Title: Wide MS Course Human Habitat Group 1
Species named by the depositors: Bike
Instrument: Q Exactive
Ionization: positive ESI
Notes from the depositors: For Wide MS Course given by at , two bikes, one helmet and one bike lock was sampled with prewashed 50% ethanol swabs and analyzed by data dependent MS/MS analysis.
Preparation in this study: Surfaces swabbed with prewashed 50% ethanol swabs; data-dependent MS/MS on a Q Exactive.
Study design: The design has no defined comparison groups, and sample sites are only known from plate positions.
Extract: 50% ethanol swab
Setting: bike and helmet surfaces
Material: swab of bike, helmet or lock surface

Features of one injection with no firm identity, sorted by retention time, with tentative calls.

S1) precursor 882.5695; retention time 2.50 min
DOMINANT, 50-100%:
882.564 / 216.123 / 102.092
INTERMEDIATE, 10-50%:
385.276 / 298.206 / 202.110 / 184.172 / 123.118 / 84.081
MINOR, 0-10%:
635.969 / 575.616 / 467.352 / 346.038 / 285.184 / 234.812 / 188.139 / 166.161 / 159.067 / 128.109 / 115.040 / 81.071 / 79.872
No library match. No formula scored well. Fragments with one fitting formula: 159.067 C8H7N4+, 102.092 C5H12NO+, 84.081 C5H10N+. Often a marker: 84.081 (lysine or pipecolate immonium); isomers are possible.

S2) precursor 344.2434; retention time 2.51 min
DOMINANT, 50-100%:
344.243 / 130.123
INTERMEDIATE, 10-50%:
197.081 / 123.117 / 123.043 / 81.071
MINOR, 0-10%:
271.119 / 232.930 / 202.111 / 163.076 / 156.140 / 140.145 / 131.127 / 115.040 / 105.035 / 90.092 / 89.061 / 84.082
Tentative composition C18H34NO5+. This spectrum alone may not be enough to confirm it.
Annotated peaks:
344.243 precursor
163.076 C10H11O2+ loss of C8H23NO3
123.117 C9H15+
115.040 C5H7O3+
105.035 C7H5O+

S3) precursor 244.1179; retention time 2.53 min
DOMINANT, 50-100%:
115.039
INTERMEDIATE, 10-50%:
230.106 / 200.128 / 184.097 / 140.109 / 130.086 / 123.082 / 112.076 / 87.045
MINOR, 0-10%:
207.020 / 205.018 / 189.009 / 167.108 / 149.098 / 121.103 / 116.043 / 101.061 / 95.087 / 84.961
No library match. Tentative formulas, best first: C11H18NO5+ (score 0.52, explains 42%). The first would be C11H17NO5 as [M+H]+. Under C11H18NO5+: fragment formulas: 200.128 C10H18NO3+, 184.097 C9H14NO3+, 167.108 C10H15O2+, 130.086 C6H12NO2+, 115.039 C5H7O3+, 112.076 C6H10NO+, 95.087 C7H11+. Losses from the precursor: CO2 to 200.128, C2H4O2 to 184.097, C5H8O4 to 112.076.

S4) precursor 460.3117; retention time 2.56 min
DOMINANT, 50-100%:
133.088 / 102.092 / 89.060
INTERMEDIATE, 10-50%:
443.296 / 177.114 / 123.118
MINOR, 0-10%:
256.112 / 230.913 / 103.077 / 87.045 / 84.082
Composition C20H46NO10+; not identified further. Likely class: Organooxygen compounds. This scan alone may not settle the call.
Annotated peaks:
123.118 C9H15+
103.077 C5H11O2+
89.060 C4H9O2+

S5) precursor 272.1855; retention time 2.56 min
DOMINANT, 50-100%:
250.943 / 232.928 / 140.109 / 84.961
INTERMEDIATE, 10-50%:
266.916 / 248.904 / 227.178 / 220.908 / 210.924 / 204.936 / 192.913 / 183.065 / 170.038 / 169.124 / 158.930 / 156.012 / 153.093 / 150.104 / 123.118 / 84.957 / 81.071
Composition C14H26NO4+; not identified further. This scan alone may not settle the call. Some main peaks are unassigned, so the spectrum may be mixed.

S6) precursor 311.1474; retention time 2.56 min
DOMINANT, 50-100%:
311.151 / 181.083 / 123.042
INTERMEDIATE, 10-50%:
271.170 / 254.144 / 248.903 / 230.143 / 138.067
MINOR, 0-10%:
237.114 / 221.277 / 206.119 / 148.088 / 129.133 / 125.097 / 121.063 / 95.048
Tentative composition C16H23O6+. This spectrum alone may not be enough to confirm it. Some main peaks are unassigned, so the spectrum may be mixed.

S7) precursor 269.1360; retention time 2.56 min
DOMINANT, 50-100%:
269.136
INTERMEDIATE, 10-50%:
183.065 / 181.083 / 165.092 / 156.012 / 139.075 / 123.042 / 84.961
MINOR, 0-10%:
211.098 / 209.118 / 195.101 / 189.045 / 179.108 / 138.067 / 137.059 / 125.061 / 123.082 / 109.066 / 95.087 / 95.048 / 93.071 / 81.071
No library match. No formula scored well. Fragments with one fitting formula: 81.071 C6H9+.

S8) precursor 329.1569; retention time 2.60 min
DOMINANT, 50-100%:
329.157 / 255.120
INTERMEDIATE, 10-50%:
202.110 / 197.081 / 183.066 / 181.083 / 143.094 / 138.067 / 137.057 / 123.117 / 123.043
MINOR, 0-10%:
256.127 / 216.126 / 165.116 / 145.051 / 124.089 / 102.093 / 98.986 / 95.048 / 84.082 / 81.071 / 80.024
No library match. No formula scored well. Fragments with one fitting formula: 138.067 C6H8N3O+, 123.117 C9H15+, 80.024 C3H2N3+.

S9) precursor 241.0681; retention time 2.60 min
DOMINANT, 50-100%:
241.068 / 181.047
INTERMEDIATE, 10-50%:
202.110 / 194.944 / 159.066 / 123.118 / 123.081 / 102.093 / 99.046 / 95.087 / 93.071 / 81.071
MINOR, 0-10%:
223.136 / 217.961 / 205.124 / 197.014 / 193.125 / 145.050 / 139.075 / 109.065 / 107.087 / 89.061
C9H14NaO6+; most likely C9H14O6 as [M+Na]+. No structure assigned.

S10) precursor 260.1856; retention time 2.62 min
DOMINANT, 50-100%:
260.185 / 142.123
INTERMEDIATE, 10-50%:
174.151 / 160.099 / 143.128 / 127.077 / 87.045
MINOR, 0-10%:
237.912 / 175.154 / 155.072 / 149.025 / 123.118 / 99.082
Composition C13H26NO4+; not identified further. This scan alone may not settle the call.
Annotated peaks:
260.185 precursor
87.045 C4H7O2+ loss of C9H19NO2

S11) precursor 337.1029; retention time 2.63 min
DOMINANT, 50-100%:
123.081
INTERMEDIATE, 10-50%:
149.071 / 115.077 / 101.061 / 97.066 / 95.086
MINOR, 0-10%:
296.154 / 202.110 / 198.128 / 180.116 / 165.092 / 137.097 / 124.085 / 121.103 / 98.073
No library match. No formula scored well. Fragments with one fitting formula: 165.092 C10H13O2+, 123.081 C8H11O+, 95.086 C7H11+.

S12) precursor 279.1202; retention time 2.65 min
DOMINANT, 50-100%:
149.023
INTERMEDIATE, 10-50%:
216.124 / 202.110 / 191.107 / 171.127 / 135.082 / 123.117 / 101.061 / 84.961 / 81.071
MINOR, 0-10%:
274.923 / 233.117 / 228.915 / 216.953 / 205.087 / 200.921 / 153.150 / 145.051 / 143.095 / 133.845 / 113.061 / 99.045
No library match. No formula scored well. Fragments with one fitting formula: 145.051 C7H5N4+, 123.117 C9H15+.

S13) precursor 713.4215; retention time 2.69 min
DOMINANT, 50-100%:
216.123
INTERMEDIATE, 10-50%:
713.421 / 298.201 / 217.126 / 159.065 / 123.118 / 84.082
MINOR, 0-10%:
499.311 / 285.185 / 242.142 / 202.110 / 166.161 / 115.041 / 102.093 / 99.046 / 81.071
Tentative composition C36H61N2O12+.
Annotated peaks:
713.421 precursor
499.311 C23H47O11+
298.201 C16H28NO4+
285.185 C19H25O2+
216.123 C10H18NO4+
159.065 C7H11O4+

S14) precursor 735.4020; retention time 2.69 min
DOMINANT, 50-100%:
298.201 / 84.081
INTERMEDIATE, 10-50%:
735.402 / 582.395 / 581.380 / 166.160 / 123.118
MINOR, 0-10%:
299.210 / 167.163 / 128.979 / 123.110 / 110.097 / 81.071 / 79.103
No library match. No formula scored well. Fragments with one fitting formula: 166.160 C11H20N+, 110.097 C7H12N+, 84.081 C5H10N+. Often a marker: 84.081 (lysine or pipecolate immonium); isomers are possible.

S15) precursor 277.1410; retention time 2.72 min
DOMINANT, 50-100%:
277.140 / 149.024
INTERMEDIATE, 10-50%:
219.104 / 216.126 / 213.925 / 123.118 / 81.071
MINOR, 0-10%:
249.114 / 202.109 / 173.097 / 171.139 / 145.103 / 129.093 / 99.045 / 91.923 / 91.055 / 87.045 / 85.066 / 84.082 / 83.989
Composition C14H22NaO4+; not identified further. Another ion of the same compound would help confirm this.

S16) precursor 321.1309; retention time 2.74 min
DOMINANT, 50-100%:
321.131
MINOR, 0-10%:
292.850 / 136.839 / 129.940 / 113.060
Tentative composition C15H22NaO6+. Another ion of the same compound would help confirm this.

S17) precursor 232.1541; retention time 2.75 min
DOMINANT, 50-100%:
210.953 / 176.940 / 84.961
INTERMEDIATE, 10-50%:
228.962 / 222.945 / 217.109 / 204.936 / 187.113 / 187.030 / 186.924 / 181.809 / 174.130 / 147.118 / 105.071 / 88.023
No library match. No formula scored well.

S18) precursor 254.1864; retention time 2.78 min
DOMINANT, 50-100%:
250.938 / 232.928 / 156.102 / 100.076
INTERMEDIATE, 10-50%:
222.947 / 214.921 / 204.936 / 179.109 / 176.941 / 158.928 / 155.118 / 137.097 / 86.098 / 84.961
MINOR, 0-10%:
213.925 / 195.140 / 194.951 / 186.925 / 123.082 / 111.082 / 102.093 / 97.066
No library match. No formula scored well. Fragments with one fitting formula: 100.076 C5H10NO+.

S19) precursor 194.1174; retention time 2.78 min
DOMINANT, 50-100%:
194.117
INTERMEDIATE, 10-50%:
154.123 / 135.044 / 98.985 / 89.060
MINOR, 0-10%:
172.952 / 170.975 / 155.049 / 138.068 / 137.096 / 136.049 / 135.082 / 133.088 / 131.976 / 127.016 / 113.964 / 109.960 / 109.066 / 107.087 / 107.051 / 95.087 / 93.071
C11H16NO2+; most likely C11H15NO2 as [M+H]+. No structure assigned.
Annotated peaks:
194.117 precursor
137.096 C9H13O+ loss of C2H3NO
135.044 C8H7O2+ loss of C3H9N

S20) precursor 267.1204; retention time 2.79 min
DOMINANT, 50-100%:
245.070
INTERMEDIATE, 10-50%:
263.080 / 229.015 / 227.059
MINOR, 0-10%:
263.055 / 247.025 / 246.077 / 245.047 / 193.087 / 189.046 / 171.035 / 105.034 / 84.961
Tentative composition C12H20NaO5+. Another ion of the same compound would help confirm this. Some main peaks are unassigned, so the spectrum may be mixed.

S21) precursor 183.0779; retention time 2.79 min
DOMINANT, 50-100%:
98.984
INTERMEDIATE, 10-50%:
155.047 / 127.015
[M+H]+ of C6H15O4P; probably Triethyl phosphate, CCOP(=O)(OCC)OCC or a near isomer. Likely class: Organic phosphoric acids and derivatives.
Annotated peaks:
155.047 C4H12O4P+ loss of C2H4
127.015 C2H8O4P+ loss of C4H8
98.984 H4O4P+ loss of C6H12
Possible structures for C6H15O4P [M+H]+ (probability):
Triethyl phosphate, CCOP(=O)(OCC)OCC, p=49%
not listed, p=51%

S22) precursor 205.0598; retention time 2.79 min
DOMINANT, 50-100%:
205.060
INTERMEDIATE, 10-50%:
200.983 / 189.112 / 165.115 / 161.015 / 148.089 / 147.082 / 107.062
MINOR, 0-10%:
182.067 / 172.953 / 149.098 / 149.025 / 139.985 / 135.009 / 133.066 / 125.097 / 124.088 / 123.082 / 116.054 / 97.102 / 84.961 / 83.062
Composition C6H15NaO4P+; not identified further. Another ion of the same compound would help confirm this.
